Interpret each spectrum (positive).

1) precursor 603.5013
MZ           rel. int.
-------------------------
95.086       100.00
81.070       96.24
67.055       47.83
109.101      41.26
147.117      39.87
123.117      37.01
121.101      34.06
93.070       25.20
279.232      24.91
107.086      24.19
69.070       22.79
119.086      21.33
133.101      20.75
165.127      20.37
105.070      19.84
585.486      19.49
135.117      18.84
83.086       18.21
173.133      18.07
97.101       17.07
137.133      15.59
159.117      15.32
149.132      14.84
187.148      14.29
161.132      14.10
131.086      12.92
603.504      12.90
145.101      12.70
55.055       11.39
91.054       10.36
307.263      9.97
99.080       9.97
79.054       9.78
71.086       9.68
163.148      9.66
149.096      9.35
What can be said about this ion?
Best ion formula, uncertain: C38H67O5+. Confidence 0.78. Retention 6.2 min.
Peak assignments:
- m/z 55.055 C4H7+
- m/z 67.055 C5H7+
- m/z 69.070 C5H9+
- m/z 71.086 C5H11+
- m/z 79.054 C6H7+
- m/z 81.070 C6H9+
- m/z 83.086 C6H11+
- m/z 91.054 C7H7+
- m/z 93.070 C7H9+
- m/z 95.086 C7H11+
- m/z 97.101 C7H13+
- m/z 99.080 C6H11O+
- m/z 105.070 C8H9+
- m/z 107.086 C8H11+
- m/z 109.101 C8H13+
- m/z 119.086 C9H11+
- m/z 123.117 C9H15+
- m/z 131.086 C10H11+
- m/z 135.117 C10H15+
- m/z 137.133 C10H17+
- m/z 145.101 C11H13+
- m/z 147.117 C11H15+
- m/z 149.096 C10H13O+
- m/z 149.132 C11H17+
- m/z 159.117 C12H15+
- m/z 161.132 C12H17+
- m/z 163.148 C12H19+
- m/z 165.127 C11H17O+
- m/z 173.133 C13H17+
- m/z 187.148 C14H19+
- m/z 279.232 C18H31O2+
- m/z 307.263 C20H35O2+
- m/z 585.486 C38H65O4+ loss of H2O
- m/z 603.504 precursor

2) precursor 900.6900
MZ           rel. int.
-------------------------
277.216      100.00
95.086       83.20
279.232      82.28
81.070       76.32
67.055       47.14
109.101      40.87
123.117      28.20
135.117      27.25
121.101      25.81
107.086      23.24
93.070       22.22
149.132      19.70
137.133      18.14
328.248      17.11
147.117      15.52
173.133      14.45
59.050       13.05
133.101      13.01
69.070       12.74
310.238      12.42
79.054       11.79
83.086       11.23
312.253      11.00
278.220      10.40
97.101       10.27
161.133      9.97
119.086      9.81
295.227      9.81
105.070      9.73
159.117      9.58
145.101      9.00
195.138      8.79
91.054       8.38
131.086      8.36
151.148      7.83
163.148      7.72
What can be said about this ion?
Small ions: 173.133 C13H17+, 163.148 C12H19+, 161.133 C12H17+, 159.117 C12H15+, 151.148 C11H19+, 149.132 C11H17+, 147.117 C11H15+, 145.101 C11H13+, 137.133 C10H17+, 135.117 C10H15+, 131.086 C10H11+, 123.117 C9H15+, 119.086 C9H11+, 109.101 C8H13+, 107.086 C8H11+, 105.070 C8H9+, 97.101 C7H13+, 95.086 C7H11+, 93.070 C7H9+, 91.054 C7H7+, 83.086 C6H11+, 81.070 C6H9+, 79.054 C6H7+, 69.070 C5H9+, 67.055 C5H7+, 59.050 C3H7O+. Retention 6.2 min.

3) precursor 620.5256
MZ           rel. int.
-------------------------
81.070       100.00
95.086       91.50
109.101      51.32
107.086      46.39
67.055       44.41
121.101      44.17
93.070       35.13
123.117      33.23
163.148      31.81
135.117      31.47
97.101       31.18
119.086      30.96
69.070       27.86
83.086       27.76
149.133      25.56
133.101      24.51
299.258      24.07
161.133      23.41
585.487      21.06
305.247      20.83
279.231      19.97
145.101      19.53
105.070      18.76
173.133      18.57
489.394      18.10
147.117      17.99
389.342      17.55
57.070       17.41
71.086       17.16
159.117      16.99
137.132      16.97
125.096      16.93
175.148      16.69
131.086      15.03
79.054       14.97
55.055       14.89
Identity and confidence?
Best ion formula, uncertain: C38H70NO5+. Confidence 0.53. Retention 6.4 min.
Peak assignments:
- m/z 55.055 C4H7+
- m/z 57.070 C4H9+
- m/z 67.055 C5H7+
- m/z 69.070 C5H9+
- m/z 71.086 C5H11+
- m/z 79.054 C6H7+
- m/z 81.070 C6H9+
- m/z 83.086 C6H11+
- m/z 93.070 C7H9+
- m/z 95.086 C7H11+
- m/z 97.101 C7H13+
- m/z 105.070 C8H9+
- m/z 107.086 C8H11+
- m/z 109.101 C8H13+
- m/z 119.086 C9H11+
- m/z 123.117 C9H15+
- m/z 125.096 C8H13O+
- m/z 131.086 C10H11+
- m/z 135.117 C10H15+
- m/z 137.132 C10H17+
- m/z 145.101 C11H13+
- m/z 147.117 C11H15+
- m/z 149.133 C11H17+
- m/z 159.117 C12H15+
- m/z 161.133 C12H17+
- m/z 163.148 C12H19+
- m/z 173.133 C13H17+
- m/z 175.148 C13H19+
- m/z 279.231 C18H31O2+
- m/z 299.258 C18H35O3+
- m/z 305.247 C20H33O2+
- m/z 389.342 C26H45O2+
- m/z 489.394 C31H53O4+
- m/z 585.487 C38H65O4+ loss of H2O + NH3

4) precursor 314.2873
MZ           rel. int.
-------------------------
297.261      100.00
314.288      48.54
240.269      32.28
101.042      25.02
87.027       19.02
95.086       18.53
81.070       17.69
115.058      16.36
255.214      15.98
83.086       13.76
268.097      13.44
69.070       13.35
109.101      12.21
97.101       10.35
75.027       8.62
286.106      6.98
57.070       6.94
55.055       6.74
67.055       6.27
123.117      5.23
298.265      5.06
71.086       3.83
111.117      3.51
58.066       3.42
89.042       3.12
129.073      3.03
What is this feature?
Formula candidates: C19H40NS+ (89% of fragment height). The first would be C19H39NS as [M+H]+. Assuming C19H40NS+: main product ions: 297.261 C19H37S+, 255.214 C16H31S+, 240.269 C16H34N+, 123.117 C9H15+, 115.058 C6H11S+, 109.101 C8H13+, 101.042 C5H9S+, 97.101 C7H13+, 95.086 C7H11+, 87.027 C4H7S+, 83.086 C6H11+, 81.070 C6H9+, 75.027 C3H7S+, 69.070 C5H9+, 67.055 C5H7+, 57.070 C4H9+, 55.055 C4H7+. Losses from the precursor: NH3 to 297.261, C3H9N to 255.214. Retention 6.2 min.

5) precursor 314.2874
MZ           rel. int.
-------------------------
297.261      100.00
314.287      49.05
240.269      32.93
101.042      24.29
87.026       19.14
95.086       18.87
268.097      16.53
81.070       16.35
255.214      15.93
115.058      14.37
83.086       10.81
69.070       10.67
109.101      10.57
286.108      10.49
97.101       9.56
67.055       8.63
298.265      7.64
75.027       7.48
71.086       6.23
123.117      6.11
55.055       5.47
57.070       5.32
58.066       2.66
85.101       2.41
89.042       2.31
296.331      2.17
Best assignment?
Formula candidates: C19H40NS+ (87% of fragment height). The first would be C19H39NS as [M+H]+. Assuming C19H40NS+: assigned ions: 297.261 C19H37S+, 255.214 C16H31S+, 240.269 C16H34N+, 123.117 C9H15+, 115.058 C6H11S+, 109.101 C8H13+, 101.042 C5H9S+, 97.101 C7H13+, 95.086 C7H11+, 87.026 C4H7S+, 83.086 C6H11+, 81.070 C6H9+, 75.027 C3H7S+, 71.086 C5H11+, 69.070 C5H9+, 67.055 C5H7+, 57.070 C4H9+, 55.055 C4H7+. Losses from the precursor: NH3 to 297.261, C3H9N to 255.214. Retention 6.4 min.

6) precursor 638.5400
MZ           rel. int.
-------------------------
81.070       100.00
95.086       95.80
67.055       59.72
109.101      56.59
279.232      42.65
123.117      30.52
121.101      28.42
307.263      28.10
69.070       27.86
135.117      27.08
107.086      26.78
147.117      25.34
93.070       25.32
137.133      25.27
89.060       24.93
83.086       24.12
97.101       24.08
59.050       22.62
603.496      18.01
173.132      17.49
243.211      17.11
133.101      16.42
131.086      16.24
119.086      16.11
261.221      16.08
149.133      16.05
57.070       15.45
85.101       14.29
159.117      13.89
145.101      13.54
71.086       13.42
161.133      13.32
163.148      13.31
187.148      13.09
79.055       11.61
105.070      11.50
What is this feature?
Likely formula C38H68O6 ([M+NH4]+, ion C38H72NO6+). Confidence 0.78. Retention 6.2 min.
Peak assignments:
- m/z 57.070 C4H9+
- m/z 59.050 C3H7O+
- m/z 67.055 C5H7+
- m/z 69.070 C5H9+
- m/z 71.086 C5H11+
- m/z 79.055 C6H7+
- m/z 81.070 C6H9+
- m/z 83.086 C6H11+
- m/z 85.101 C6H13+
- m/z 93.070 C7H9+
- m/z 95.086 C7H11+
- m/z 97.101 C7H13+
- m/z 105.070 C8H9+
- m/z 107.086 C8H11+
- m/z 109.101 C8H13+
- m/z 119.086 C9H11+
- m/z 123.117 C9H15+
- m/z 131.086 C10H11+
- m/z 135.117 C10H15+
- m/z 137.133 C10H17+
- m/z 145.101 C11H13+
- m/z 147.117 C11H15+
- m/z 149.133 C11H17+
- m/z 159.117 C12H15+
- m/z 161.133 C12H17+
- m/z 163.148 C12H19+
- m/z 173.132 C13H17+
- m/z 187.148 C14H19+
- m/z 243.211 C18H27+
- m/z 261.221 C18H29O+
- m/z 279.232 C18H31O2+
- m/z 307.263 C20H35O2+
- m/z 603.496 C38H67O5+ loss of H2O + NH3

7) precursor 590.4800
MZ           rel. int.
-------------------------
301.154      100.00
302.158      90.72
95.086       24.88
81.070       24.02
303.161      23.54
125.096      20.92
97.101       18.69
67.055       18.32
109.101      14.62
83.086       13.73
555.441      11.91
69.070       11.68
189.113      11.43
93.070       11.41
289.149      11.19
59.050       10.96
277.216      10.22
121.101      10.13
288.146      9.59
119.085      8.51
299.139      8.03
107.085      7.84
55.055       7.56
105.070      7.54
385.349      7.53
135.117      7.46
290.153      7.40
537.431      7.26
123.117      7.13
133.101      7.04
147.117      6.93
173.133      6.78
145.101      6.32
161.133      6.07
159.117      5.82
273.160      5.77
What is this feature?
Losses from the precursor: H2O + NH3 to 555.441. Small ions: 173.133 C13H17+, 161.133 C12H17+, 159.117 C12H15+, 147.117 C11H15+, 145.101 C11H13+, 135.117 C10H15+, 123.117 C9H15+, 119.085 C9H11+, 109.101 C8H13+, 107.085 C8H11+, 105.070 C8H9+, 97.101 C7H13+, 95.086 C7H11+, 93.070 C7H9+, 83.086 C6H11+, 81.070 C6H9+, 69.070 C5H9+, 67.055 C5H7+, 59.050 C3H7O+, 55.055 C4H7+. Retention 6.1 min.

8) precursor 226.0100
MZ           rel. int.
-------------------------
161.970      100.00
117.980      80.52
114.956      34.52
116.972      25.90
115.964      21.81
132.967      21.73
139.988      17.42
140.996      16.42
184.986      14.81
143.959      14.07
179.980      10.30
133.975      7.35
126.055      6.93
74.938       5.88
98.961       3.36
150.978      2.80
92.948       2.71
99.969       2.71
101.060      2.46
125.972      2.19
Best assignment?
Likely inorganic or metal-containing ion. Confidence 0.80. Retention 6.4 min.

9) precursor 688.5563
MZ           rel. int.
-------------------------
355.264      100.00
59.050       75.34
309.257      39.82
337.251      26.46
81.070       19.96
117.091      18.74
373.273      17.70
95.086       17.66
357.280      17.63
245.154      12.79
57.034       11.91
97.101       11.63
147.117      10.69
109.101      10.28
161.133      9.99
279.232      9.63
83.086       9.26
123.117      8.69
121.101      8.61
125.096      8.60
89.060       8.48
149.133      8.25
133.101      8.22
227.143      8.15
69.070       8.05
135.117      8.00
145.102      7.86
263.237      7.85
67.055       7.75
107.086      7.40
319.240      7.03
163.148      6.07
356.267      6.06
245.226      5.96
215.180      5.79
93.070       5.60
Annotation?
Likely formula C42H70O6 ([M+NH4]+, ion C42H74NO6+). This scan alone may not settle the call. Confidence 0.77. Retention 6.1 min.
Peak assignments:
- m/z 57.034 C3H5O+
- m/z 59.050 C3H7O+
- m/z 67.055 C5H7+
- m/z 69.070 C5H9+
- m/z 81.070 C6H9+
- m/z 83.086 C6H11+
- m/z 93.070 C7H9+
- m/z 95.086 C7H11+
- m/z 97.101 C7H13+
- m/z 107.086 C8H11+
- m/z 109.101 C8H13+
- m/z 117.091 C6H13O2+
- m/z 123.117 C9H15+
- m/z 125.096 C8H13O+
- m/z 135.117 C10H15+
- m/z 145.102 C11H13+
- m/z 147.117 C11H15+
- m/z 149.133 C11H17+
- m/z 161.133 C12H17+
- m/z 163.148 C12H19+
- m/z 215.180 C16H23+
- m/z 227.143 C16H19O+
- m/z 245.154 C16H21O2+
- m/z 245.226 C18H29+
- m/z 263.237 C18H31O+
- m/z 279.232 C18H31O2+
- m/z 309.257 C23H33+
- m/z 319.240 C24H31+
- m/z 337.251 C24H33O+
- m/z 355.264 C24H35O2+
- m/z 357.280 C24H37O2+
- m/z 373.273 C24H37O3+
Chance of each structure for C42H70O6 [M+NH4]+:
- cholic acid-C18:2, CCCCCC=CCC=CCCCCCCCC(=O)OC1CCC2(C)C(C1)CC(O)C1C2CC(O)C2(C)C(C(C)CCC(=O)O)CCC12 17%
- none of these 83%

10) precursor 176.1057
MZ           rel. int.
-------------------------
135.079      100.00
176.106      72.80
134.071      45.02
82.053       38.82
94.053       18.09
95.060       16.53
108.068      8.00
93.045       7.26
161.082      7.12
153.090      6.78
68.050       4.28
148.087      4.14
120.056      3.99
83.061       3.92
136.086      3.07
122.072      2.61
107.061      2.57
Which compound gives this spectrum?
Best ion formula, uncertain: C11H14NO+. The call may need more than this one scan. Retention 6.3 min.

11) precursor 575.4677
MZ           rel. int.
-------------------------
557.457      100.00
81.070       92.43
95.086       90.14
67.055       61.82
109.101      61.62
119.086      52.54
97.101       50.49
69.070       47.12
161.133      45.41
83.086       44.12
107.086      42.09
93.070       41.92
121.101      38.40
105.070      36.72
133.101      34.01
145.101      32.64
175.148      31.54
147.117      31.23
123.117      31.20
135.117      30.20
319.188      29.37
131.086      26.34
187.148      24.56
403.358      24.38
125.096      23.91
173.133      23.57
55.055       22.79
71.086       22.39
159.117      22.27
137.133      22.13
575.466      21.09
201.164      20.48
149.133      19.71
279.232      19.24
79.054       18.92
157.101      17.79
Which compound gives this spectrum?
Best ion formula, uncertain: C36H63O5+. Confidence 0.86. Retention 6.4 min.
Peak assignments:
- m/z 55.055 C4H7+
- m/z 67.055 C5H7+
- m/z 69.070 C5H9+
- m/z 71.086 C5H11+
- m/z 79.054 C6H7+
- m/z 81.070 C6H9+
- m/z 83.086 C6H11+
- m/z 93.070 C7H9+
- m/z 95.086 C7H11+
- m/z 97.101 C7H13+
- m/z 105.070 C8H9+
- m/z 107.086 C8H11+
- m/z 109.101 C8H13+
- m/z 119.086 C9H11+
- m/z 123.117 C9H15+
- m/z 125.096 C8H13O+
- m/z 131.086 C10H11+
- m/z 135.117 C10H15+
- m/z 137.133 C10H17+
- m/z 145.101 C11H13+
- m/z 147.117 C11H15+
- m/z 149.133 C11H17+
- m/z 157.101 C12H13+
- m/z 159.117 C12H15+
- m/z 161.133 C12H17+
- m/z 173.133 C13H17+
- m/z 175.148 C13H19+
- m/z 187.148 C14H19+
- m/z 201.164 C15H21+
- m/z 279.232 C18H31O2+
- m/z 403.358 C27H47O2+
- m/z 557.457 C36H61O4+ loss of H2O
- m/z 575.466 precursor

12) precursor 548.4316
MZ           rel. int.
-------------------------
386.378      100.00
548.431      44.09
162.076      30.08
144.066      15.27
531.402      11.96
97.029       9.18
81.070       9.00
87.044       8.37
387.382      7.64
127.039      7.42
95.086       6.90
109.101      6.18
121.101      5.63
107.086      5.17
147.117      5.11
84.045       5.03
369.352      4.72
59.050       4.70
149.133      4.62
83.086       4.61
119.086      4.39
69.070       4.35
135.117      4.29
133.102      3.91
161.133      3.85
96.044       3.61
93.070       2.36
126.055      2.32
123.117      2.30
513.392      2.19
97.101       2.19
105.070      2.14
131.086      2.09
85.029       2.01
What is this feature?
Best ion formula, uncertain: C33H58NO5+. Confidence 0.78. Retention 6.4 min.
Peak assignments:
- m/z 59.050 C3H7O+
- m/z 69.070 C5H9+
- m/z 81.070 C6H9+
- m/z 83.086 C6H11+
- m/z 84.045 C4H6NO+
- m/z 87.044 C4H7O2+
- m/z 95.086 C7H11+
- m/z 97.029 C5H5O2+
- m/z 107.086 C8H11+
- m/z 109.101 C8H13+
- m/z 119.086 C9H11+
- m/z 127.039 C6H7O3+
- m/z 135.117 C10H15+
- m/z 144.066 C6H10NO3+
- m/z 147.117 C11H15+
- m/z 149.133 C11H17+
- m/z 162.076 C6H12NO4+
- m/z 369.352 C27H45+
- m/z 386.378 C27H48N+
- m/z 531.402 C33H55O5+ loss of NH3
- m/z 548.431 precursor

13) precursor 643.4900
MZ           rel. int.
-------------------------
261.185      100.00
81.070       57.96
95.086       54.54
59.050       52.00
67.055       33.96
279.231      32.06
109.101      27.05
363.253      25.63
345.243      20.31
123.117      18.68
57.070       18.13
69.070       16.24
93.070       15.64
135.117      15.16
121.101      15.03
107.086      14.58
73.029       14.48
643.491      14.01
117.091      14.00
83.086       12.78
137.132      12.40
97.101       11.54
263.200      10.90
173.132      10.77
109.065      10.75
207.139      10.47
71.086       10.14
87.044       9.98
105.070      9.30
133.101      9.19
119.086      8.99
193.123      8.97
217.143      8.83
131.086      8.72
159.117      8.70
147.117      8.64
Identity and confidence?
Likely formula C38H68O6 ([M+Na]+, ion C38H68NaO6+). This ion alone may not settle the call. Confidence 0.71. Retention 6.2 min.
Peak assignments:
- m/z 57.070 C4H9+
- m/z 59.050 C3H7O+
- m/z 67.055 C5H7+
- m/z 69.070 C5H9+
- m/z 71.086 C5H11+
- m/z 73.029 C3H5O2+
- m/z 81.070 C6H9+
- m/z 83.086 C6H11+
- m/z 87.044 C4H7O2+
- m/z 93.070 C7H9+
- m/z 95.086 C7H11+
- m/z 97.101 C7H13+
- m/z 105.070 C8H9+
- m/z 107.086 C8H11+
- m/z 109.065 C7H9O+
- m/z 109.101 C8H13+
- m/z 117.091 C6H13O2+
- m/z 119.086 C9H11+
- m/z 123.117 C9H15+
- m/z 131.086 C10H11+
- m/z 135.117 C10H15+
- m/z 137.132 C10H17+
- m/z 147.117 C11H15+
- m/z 159.117 C12H15+
- m/z 173.132 C13H17+
- m/z 193.123 C12H17O2+
- m/z 207.139 C13H19O2+
- m/z 217.143 C11H21O4+
- m/z 261.185 C17H25O2+
- m/z 345.243 C22H33O3+
- m/z 643.491 precursor

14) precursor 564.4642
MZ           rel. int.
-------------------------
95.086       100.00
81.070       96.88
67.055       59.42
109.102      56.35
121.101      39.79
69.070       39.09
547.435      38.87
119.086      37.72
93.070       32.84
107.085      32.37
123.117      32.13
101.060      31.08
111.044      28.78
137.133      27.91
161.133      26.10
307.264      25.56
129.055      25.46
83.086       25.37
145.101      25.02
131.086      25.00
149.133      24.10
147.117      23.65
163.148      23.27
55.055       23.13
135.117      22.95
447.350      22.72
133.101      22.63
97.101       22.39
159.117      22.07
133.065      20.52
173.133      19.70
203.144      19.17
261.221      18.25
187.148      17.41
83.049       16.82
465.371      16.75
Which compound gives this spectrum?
Formula candidates: C34H62NO5+ (100% of fragment height). The first would be C34H58O5 as [M+NH4]+. Assuming C34H62NO5+: fragment formulas: 547.435 C34H59O5+, 465.371 C32H49O2+, 307.264 C20H35O2+, 261.221 C18H29O+, 203.144 C14H19O+, 187.148 C14H19+, 173.133 C13H17+, 163.148 C12H19+, 161.133 C12H17+, 159.117 C12H15+, 149.133 C11H17+, 147.117 C11H15+, 145.101 C11H13+, 137.133 C10H17+, 135.117 C10H15+, 133.065 C9H9O+, 131.086 C10H11+, 129.055 C6H9O3+, 123.117 C9H15+, 119.086 C9H11+, 111.044 C6H7O2+, 109.102 C8H13+, 107.085 C8H11+, 101.060 C5H9O2+, 97.101 C7H13+, 95.086 C7H11+, 93.070 C7H9+, 83.086 C6H11+, 83.049 C5H7O+, 81.070 C6H9+, 69.070 C5H9+, 67.055 C5H7+, 55.055 C4H7+. Retention 6.3 min.

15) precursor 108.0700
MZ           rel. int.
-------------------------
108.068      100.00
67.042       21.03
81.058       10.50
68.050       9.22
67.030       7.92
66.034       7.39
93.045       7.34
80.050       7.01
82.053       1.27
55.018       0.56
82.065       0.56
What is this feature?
Small ions: 93.045 C5H5N2+, 80.050 C5H6N+, 68.050 C4H6N+, 67.030 C3H3N2+, 66.034 C4H4N+. Retention 6.2 min.

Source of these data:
MS platform: Q Exactive
Run type: blank
Method: C18 positive ESI, Q Exactive
Data set: Amerindians UrbanizationGradient
